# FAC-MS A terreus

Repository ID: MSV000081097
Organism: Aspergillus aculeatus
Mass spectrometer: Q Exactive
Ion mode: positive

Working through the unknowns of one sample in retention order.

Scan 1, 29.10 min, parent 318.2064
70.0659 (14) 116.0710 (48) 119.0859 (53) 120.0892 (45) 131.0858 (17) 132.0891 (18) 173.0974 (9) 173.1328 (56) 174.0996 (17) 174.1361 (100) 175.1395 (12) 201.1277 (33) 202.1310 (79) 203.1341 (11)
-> Low-mass fragments fit 131.0858 C10H11+, 119.0859 C9H11+, 116.0710 C5H10NO2+, 70.0659 C4H8N+.

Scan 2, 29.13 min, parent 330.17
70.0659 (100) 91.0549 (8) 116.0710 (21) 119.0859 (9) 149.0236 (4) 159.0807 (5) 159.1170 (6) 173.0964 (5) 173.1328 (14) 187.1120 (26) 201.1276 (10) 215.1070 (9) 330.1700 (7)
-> Low-mass fragments fit 159.1170 C12H15+, 119.0859 C9H11+, 116.0710 C5H10NO2+, 91.0549 C7H7+, 70.0659 C4H8N+.

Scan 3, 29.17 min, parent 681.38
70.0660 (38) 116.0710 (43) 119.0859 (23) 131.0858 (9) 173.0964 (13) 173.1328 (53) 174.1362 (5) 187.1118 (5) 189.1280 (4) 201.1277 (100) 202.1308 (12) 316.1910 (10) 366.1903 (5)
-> Low-mass fragments fit 131.0858 C10H11+, 119.0859 C9H11+, 116.0710 C5H10NO2+, 70.0660 C4H8N+.

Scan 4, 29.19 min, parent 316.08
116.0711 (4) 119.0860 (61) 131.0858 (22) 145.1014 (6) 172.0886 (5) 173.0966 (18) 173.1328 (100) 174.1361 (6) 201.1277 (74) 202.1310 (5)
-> Low-mass fragments fit 131.0858 C10H11+, 119.0860 C9H11+.

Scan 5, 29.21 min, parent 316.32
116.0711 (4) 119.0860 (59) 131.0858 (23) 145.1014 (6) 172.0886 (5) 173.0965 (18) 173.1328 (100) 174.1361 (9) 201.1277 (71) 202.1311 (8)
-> No annotation.

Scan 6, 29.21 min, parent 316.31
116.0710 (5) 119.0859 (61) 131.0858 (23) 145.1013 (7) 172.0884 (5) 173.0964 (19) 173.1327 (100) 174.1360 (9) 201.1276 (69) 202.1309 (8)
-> Low-mass fragments fit 116.0710 C5H10NO2+.

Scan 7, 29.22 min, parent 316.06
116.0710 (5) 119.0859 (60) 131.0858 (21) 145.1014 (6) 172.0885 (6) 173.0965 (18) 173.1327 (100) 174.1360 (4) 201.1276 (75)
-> Low-mass fragments fit 131.0858 C10H11+, 119.0859 C9H11+.

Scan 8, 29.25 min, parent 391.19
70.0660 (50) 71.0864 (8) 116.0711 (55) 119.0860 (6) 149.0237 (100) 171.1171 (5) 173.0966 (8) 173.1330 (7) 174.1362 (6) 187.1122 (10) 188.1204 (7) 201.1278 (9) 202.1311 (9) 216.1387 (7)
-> Low-mass fragments fit 119.0860 C9H11+, 116.0711 C5H10NO2+, 71.0864 C5H11+, 70.0660 C4H8N+.
